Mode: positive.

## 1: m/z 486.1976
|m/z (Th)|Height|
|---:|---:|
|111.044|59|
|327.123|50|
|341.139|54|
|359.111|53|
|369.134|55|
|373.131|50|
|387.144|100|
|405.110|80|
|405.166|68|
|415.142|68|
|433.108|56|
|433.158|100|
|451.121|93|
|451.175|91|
The ion is C22H32NO11+. RT 232 s.

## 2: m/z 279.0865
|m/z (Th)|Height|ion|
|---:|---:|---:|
|111.044|40|C6H7O2+|
|147.092|100||
|149.060|6|C9H9O2+|
|163.075|8|C10H11O2+|
|191.070|17|C11H11O3+|
|219.065|55|C12H11O4+|
|221.045|25|C11H9O5+|
|233.080|6||
|233.131|6||
|247.108|6||
|261.075|18|C14H13O5+|
|261.124|19||
|262.107|8||
|279.087|73|C14H15O6+ (precursor)|
Tentative composition C14H15O6+. (p = 0.75). RT 193 s.

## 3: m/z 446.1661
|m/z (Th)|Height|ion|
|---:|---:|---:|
|301.107|35|C17H17O5+|
|319.118|32|C17H19O6+|
|329.139|32||
|333.097|35|C17H17O7+|
|347.113|64|C18H19O7+|
|347.150|34||
|351.108|37|C17H19O8+|
|365.123|74|C18H21O8+|
|375.107|54|C19H19O8+|
|375.145|39||
|383.134|41|C18H23O9+|
|393.118|86|C19H21O9+|
|393.156|39||
|411.127|100||
C19H28NO11+; most likely C19H24O11 as [M+NH4]+. No structure assigned. (p = 0.90). RT 213 s.

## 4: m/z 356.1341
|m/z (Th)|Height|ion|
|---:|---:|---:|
|114.091|43||
|215.107|28|C14H15O2+|
|229.122|28|C15H17O2+|
|257.119|33||
|275.092|33|C15H15O5+|
|275.128|54||
|293.103|37|C15H17O6+|
|303.087|28|C16H15O6+|
|303.123|71||
|321.098|67|C16H17O7+|
|321.134|100||
|338.125|50|C16H20NO7+|
|339.109|59|C16H19O8+|
|339.147|82||
The ion is C16H22NO8+. (p = 0.94). RT 219 s.

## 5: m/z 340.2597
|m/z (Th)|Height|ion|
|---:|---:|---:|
|79.054|1||
|96.081|22|C6H10N+|
|113.107|12|C6H13N2+|
|114.091|24|C6H12NO+|
|208.181|2||
|209.165|54|C12H21N2O+|
|226.191|7|C12H24N3O+|
|227.175|24|C12H23N2O2+|
|228.159|2||
|322.249|100|C18H32N3O2+|
|340.259|88|C18H34N3O3+ (precursor)|
[M+H]+ of C18H33N3O3, probably O=C1CCCCCNC(=O)CCCCCNC(=O)CCCCCN1. Likely class: Lactams. (p = 0.75). RT 220 s.
Ranked candidates for C18H33N3O3 [M+H]+: O=C1CCCCCNC(=O)CCCCCNC(=O)CCCCCN1: 0.75 | not listed: 0.25

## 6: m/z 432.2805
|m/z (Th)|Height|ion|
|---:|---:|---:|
|87.044|6|C4H7O2+|
|89.060|100|C4H9O2+ (piece *CCOCCO)|
|131.070|2||
|133.086|71|C6H13O3+ (piece *CCOCCOCCO)|
|177.112|18|C8H17O4+ (piece *CCOCCOCCOCCO)|
|221.138|3||
|283.175|2||
|327.202|2||
|333.133|1||
|351.107|2||
|371.228|2||
|379.139|2||
|397.150|2||
|415.254|17|C18H39O10+|
[M+NH4]+ of C18H38O10, probably Nonaethylene glycol, OCCOCCOCCOCCOCCOCCOCCOCCOCCO. Likely class: Organooxygen compounds. (p = 0.88). RT 227 s.
Ranked candidates for C18H38O10 [M+NH4]+: Nonaethylene glycol, OCCOCCOCCOCCOCCOCCOCCOCCOCCO: 0.88 | not listed: 0.12

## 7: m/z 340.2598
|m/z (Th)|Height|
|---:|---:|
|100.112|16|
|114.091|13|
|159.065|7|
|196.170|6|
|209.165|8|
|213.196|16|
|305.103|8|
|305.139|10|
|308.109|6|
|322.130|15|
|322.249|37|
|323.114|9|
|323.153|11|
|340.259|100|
The ion is C18H34N3O3+. A better scan would help confirm this. RT 242 s.

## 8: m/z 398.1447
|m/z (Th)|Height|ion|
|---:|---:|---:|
|161.045|58|C6H9O5+|
|299.128|41||
|317.103|57|C17H17O6+|
|317.139|40||
|335.114|45||
|345.097|52|C18H17O7+|
|345.134|61||
|362.125|31||
|363.109|99||
|363.146|79||
|380.131|49||
|381.122|100||
|381.160|50||
|398.145|38|C18H24NO9+ (precursor)|
The ion is C18H24NO9+. (p = 0.99). RT 196 s.

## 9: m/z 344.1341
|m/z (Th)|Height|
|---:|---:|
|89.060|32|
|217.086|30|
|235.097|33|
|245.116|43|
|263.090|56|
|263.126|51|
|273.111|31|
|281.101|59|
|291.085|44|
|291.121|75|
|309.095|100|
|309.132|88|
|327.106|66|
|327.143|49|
The ion is C15H22NO8+. A better scan would help confirm this. RT 213 s.

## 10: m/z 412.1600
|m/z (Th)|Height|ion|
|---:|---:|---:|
|271.097|20|C16H15O4+|
|285.113|30|C17H17O4+|
|303.123|24|C17H19O5+|
|313.107|34|C18H17O5+|
|313.144|28||
|331.118|55|C18H19O6+|
|349.130|42||
|359.113|58|C19H19O7+|
|359.151|36||
|376.141|22||
|377.125|100||
|377.161|33||
|394.152|30||
|395.134|85|C19H23O9+|
C19H26NO9+; most likely C19H22O9 as [M+NH4]+. No structure assigned. (p = 0.93). RT 208 s.

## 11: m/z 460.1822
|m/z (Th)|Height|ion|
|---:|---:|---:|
|111.044|72|C6H7O2+|
|301.108|38|C17H17O5+|
|315.124|33||
|319.119|33||
|333.135|32|C18H21O6+|
|343.119|43|C19H19O6+|
|347.114|43||
|361.129|62|C19H21O7+|
|365.125|37|C18H21O8+|
|379.103|37|C18H19O9+|
|379.141|62||
|389.124|60|C20H21O8+|
|407.135|100|C20H23O9+|
|425.149|86||
The ion is C20H30NO11+. A better scan would help confirm this. (p = 0.97). RT 224 s.

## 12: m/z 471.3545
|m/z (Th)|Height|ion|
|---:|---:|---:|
|100.112|33|C6H14N+|
|114.091|4|C6H12NO+|
|128.071|2|C6H10NO2+|
|182.154|5|C11H20NO+|
|209.165|16|C12H21N2O+|
|210.149|24|C12H20NO2+|
|227.176|7|C12H23N2O2+|
|228.160|7|C12H22NO3+|
|245.186|5|C12H25N2O3+|
|337.213|3||
|343.307|2|C18H39N4O2+|
|435.333|2|C24H43N4O3+|
|453.344|10|C24H45N4O4+|
|471.355|100|C24H47N4O5+ (precursor)|
[M+H]+ of C24H46N4O5; a weak lead is NCCCCCCNC(=O)CCCCC(=O)NCCCCCCNC(=O)CCCCC(=O)O or something close to it. (p = 0.52). RT 233 s.
Ranked candidates for C24H46N4O5 [M+H]+: NCCCCCCNC(=O)CCCCC(=O)NCCCCCCNC(=O)CCCCC(=O)O: 0.39 | not listed: 0.61

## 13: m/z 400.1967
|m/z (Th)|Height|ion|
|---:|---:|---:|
|273.112|30|C16H17O4+|
|291.123|24|C16H19O5+|
|301.107|34|C17H17O5+|
|301.144|31|C18H21O4+|
|305.102|25|C16H17O6+|
|319.118|59|C17H19O6+|
|319.154|29|C18H23O5+|
|329.139|28|C19H21O5+|
|337.129|45|C17H21O7+|
|347.112|56||
|347.150|50|C19H23O6+|
|365.123|100||
|365.161|48|C19H25O7+|
|383.134|60||
C19H30NO8+; most likely C19H26O8 as [M+NH4]+. No structure assigned. (p = 0.96). RT 249 s.

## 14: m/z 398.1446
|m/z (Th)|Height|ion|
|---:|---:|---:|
|155.071|52|C8H11O3+|
|299.128|45||
|317.102|45|C17H17O6+|
|317.139|57||
|327.123|32||
|335.113|47|C17H19O7+|
|335.150|32||
|345.097|41|C18H17O7+|
|345.134|72||
|363.108|72|C18H19O8+|
|363.144|100||
|380.130|34||
|381.120|60||
|381.157|71||
The ion is C18H24NO9+. (p = 0.95). RT 226 s.

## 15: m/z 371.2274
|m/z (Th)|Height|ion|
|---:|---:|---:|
|87.044|6|C4H7O2+|
|89.060|100|C4H9O2+|
|133.086|57|C6H13O3+|
|177.112|12|C8H17O4+|
|201.091|4||
|307.120|4||
|308.116|4||
|335.111|4||
|336.111|8||
|336.149|5||
|353.129|5||
|354.121|9||
|354.159|5||
|371.227|5|C16H35O9+ (precursor)|
[M+H]+ of C16H34O9; best candidate, uncertain: Octaethylene glycol, OCCOCCOCCOCCOCCOCCOCCOCCO. (p = 0.65). RT 218 s.
Ranked candidates for C16H34O9 [M+H]+: Octaethylene glycol, OCCOCCOCCOCCOCCOCCOCCOCCO: 0.65 | not listed: 0.35

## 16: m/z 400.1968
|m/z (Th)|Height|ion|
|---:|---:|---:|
|259.097|21||
|273.113|32|C16H17O4+|
|291.123|23|C16H19O5+|
|301.107|38|C17H17O5+|
|301.144|29|C18H21O4+|
|305.103|20|C16H17O6+|
|319.118|54|C17H19O6+|
|329.139|21|C19H21O5+|
|337.129|40|C17H21O7+|
|347.113|64||
|347.150|39|C19H23O6+|
|365.124|100||
|365.161|33||
|383.135|58||
C19H30NO8+; most likely C19H26O8 as [M+NH4]+. No structure assigned. (p = 0.95). RT 225 s.

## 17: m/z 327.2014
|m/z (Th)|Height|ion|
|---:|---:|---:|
|89.060|100|C4H9O2+|
|119.086|4|C9H11+|
|133.086|57|C6H13O3+|
|177.112|9|C8H17O4+|
|203.107|5||
|217.086|5||
|264.123|5||
|291.127|4||
|292.119|11||
|295.129|5||
|309.105|4||
|309.143|12||
|310.128|22||
|327.199|21|C14H31O8+ (precursor)|
[M+H]+ of C14H30O8; a weak lead is heptaethylene glycol, OCCOCCOCCOCCOCCOCCOCCO or something close to it. (p = 0.68). RT 198 s.
Ranked candidates for C14H30O8 [M+H]+: heptaethylene glycol, OCCOCCOCCOCCOCCOCCOCCO: 0.14 | not listed: 0.86

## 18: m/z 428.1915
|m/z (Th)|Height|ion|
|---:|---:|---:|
|301.108|35|C17H17O5+|
|315.123|27|C18H19O5+|
|319.118|29|C17H19O6+|
|329.102|39|C18H17O6+|
|329.139|49|C19H21O5+|
|347.113|65|C18H19O7+|
|347.150|45|C19H23O6+|
|357.134|37|C20H21O6+|
|365.124|50|C18H21O8+|
|375.107|54||
|375.145|72|C20H23O7+|
|393.119|100||
|393.157|68||
|411.122|60||
C20H30NO9+; most likely C20H26O9 as [M+NH4]+. No structure assigned. (p = 0.95). RT 234 s.

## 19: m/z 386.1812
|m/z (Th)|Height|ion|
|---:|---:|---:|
|87.044|33|C4H7O2+|
|259.097|32|C15H15O4+|
|287.092|38|C16H15O5+|
|287.128|48|C17H19O4+|
|305.102|61|C16H17O6+|
|305.139|35|C17H21O5+|
|315.123|36|C18H19O5+|
|323.113|50|C16H19O7+|
|333.097|59||
|333.134|71|C18H21O6+|
|351.108|100||
|351.145|72|C18H23O7+|
|369.119|68||
|369.156|32|C18H25O8+|
C18H28NO8+; most likely C18H24O8 as [M+NH4]+. No structure assigned. (p = 0.98). RT 199 s.

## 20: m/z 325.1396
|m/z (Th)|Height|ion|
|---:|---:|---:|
|124.076|29|C7H10NO+|
|179.118|100|C10H15N2O+|
|262.108|19|C14H16NO4+|
|263.176|91||
|265.118|17|C13H17N2O4+|
|279.132|22||
|280.118|24|C14H18NO5+|
|289.154|48||
|290.103|17|C15H16NO5+|
|293.113|34|C14H17N2O5+|
|307.128|59|C15H19N2O5+|
|307.166|48||
|308.114|37|C15H18NO6+|
|325.139|82|C15H21N2O6+ (precursor)|
C15H21N2O6+; most likely C15H20N2O6 as [M+H]+. No structure assigned. A better scan would help confirm this. (p = 0.90). RT 211 s.

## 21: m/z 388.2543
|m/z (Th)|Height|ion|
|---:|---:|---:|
|87.044|5|C4H7O2+|
|89.060|100|C4H9O2+ (piece *CCOCCO)|
|133.086|68|C6H13O3+ (piece *CCOCCOCCO)|
|177.112|19|C8H17O4+ (piece *CCOCCOCCOCCO)|
|221.138|2||
|283.175|3||
|289.107|3||
|307.118|3||
|325.129|2||
|327.201|3||
|335.113|4||
|353.124|5||
|371.134|2||
|371.228|24|C16H35O9+|
[M+NH4]+ of C16H34O9, probably Octaethylene glycol, OCCOCCOCCOCCOCCOCCOCCOCCO. Likely class: Organooxygen compounds. (p = 0.89). RT 208 s.
Ranked candidates for C16H34O9 [M+NH4]+: Octaethylene glycol, OCCOCCOCCOCCOCCOCCOCCOCCO: 0.89 | not listed: 0.11

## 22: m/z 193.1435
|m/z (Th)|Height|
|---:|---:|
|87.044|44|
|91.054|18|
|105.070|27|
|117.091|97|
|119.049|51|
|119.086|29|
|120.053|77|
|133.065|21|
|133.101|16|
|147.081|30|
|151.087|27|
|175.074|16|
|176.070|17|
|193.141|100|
Fragments with one fitting formula: 117.091 C6H13O2+. No formula scored well. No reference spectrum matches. RT 209 s.

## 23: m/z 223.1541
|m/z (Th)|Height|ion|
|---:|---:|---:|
|89.060|100|C4H9O2+|
|107.086|5|C8H11+|
|117.091|81|C6H13O2+|
|121.065|5|C8H9O+|
|131.086|4||
|133.086|29|C6H13O3+|
|135.081|7|C9H11O+|
|149.024|9||
|149.096|5||
|163.075|6||
|163.112|4||
|177.055|5||
|177.090|7||
|205.098|6||
[M+H]+ of C10H22O5; best candidate, uncertain: 3,6,9,12-Tetraoxatetradecan-1-ol, CCOCCOCCOCCOCCO. Likely class: Organooxygen compounds. (p = 0.57). RT 213 s.
Ranked candidates for C10H22O5 [M+H]+: 3,6,9,12-Tetraoxatetradecan-1-ol, CCOCCOCCOCCOCCO: 0.57 | not listed: 0.43

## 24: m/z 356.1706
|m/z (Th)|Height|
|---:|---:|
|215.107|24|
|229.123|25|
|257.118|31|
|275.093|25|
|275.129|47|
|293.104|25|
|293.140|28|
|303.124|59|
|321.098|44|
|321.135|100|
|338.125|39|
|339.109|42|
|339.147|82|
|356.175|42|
C17H26NO7+; most likely C17H22O7 as [M+NH4]+. No structure assigned. RT 237 s.

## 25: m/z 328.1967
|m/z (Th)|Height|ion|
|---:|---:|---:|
|89.060|27|C4H9O2+|
|117.055|100|C5H9O3+|
|133.086|16|C6H13O3+|
|161.081|8|C7H13O4+|
|177.112|5|C8H17O4+|
|247.097|5||
|265.108|5||
|275.092|4||
|275.128|5||
|293.103|8||
|293.139|6||
|310.129|5||
|311.114|7||
|311.174|12||
[M+NH4]+ of C13H26O8; a weak lead is COC(=O)COCCOCCOCCOCCOCCO or something close to it. (p = 0.52). RT 221 s.
Ranked candidates for C13H26O8 [M+NH4]+: COC(=O)COCCOCCOCCOCCOCCO: 0.24 | not listed: 0.76

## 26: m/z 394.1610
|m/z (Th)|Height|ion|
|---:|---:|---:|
|95.060|14|C5H7N2+|
|96.044|71|C5H6NO+|
|113.071|28|C5H9N2O+|
|125.071|51|C6H9N2O+|
|137.071|57|C7H9N2O+|
|138.055|49|C7H8NO2+|
|155.082|100|C7H11N2O2+|
|167.082|74|C8H11N2O2+|
|178.098|13|C9H12N3O+|
|196.108|37|C9H14N3O2+|
|197.092|81|C9H13N2O3+|
|238.119|16|C11H16N3O3+|
|256.129|36|C11H18N3O4+|
|376.140|11||
Tentative composition C18H24N3O7+. (p = 0.60). RT 201 s.

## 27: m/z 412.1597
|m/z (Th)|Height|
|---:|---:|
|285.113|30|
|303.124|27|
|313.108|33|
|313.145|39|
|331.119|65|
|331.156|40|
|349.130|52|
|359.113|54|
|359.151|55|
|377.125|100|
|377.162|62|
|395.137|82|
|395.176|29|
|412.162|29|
C19H26NO9+; most likely C19H22O9 as [M+NH4]+. No structure assigned. RT 249 s.

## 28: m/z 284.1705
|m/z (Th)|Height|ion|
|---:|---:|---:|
|87.044|2||
|89.060|18|C4H9O2+|
|103.039|2||
|117.055|100|C5H9O3+|
|131.070|2||
|133.086|15|C6H13O3+|
|161.081|5||
|206.081|3||
|207.123|2||
|238.107|2||
|249.111|2||
|266.104|4||
|266.143|2||
|267.145|19|C11H23O7+|
[M+NH4]+ of C11H22O7; best candidate, uncertain: COC(=O)COCCOCCOCCOCCO. Likely class: Carboxylic acids and derivatives. (p = 0.69). RT 204 s.
Ranked candidates for C11H22O7 [M+NH4]+: COC(=O)COCCOCCOCCOCCO: 0.69 | not listed: 0.31

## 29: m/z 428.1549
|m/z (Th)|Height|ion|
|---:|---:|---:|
|111.044|36|C6H7O2+|
|301.107|38|C17H17O5+|
|315.123|34|C18H19O5+|
|329.139|58||
|347.112|62|C18H19O7+|
|347.150|58||
|357.133|47||
|365.124|52|C18H21O8+|
|375.106|58||
|375.145|86||
|393.118|100|C19H21O9+|
|393.156|97||
|411.129|58|C19H23O10+|
|411.170|34||
C19H26NO10+; most likely C19H22O10 as [M+NH4]+. No structure assigned. (p = 0.89). RT 242 s.

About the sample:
Source given for the study: environmental samples
Acquired on: Q Exactive
Study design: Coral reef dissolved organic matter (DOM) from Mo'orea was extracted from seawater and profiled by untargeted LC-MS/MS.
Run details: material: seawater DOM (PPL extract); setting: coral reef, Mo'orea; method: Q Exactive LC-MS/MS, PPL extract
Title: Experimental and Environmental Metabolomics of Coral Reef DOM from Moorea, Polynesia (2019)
